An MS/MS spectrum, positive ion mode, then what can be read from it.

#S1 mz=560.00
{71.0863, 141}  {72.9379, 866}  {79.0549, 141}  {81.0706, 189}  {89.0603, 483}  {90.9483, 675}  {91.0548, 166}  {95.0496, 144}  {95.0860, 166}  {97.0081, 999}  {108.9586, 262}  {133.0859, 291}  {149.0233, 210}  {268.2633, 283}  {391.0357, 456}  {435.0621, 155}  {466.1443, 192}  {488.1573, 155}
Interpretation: Reads as inorganic or metal-containing ion. A better scan would help confirm this. Confidence 0.78. Retention time: 30.2 min.

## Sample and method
Instrument: Q Exactive
Material: sewage sludge
Project: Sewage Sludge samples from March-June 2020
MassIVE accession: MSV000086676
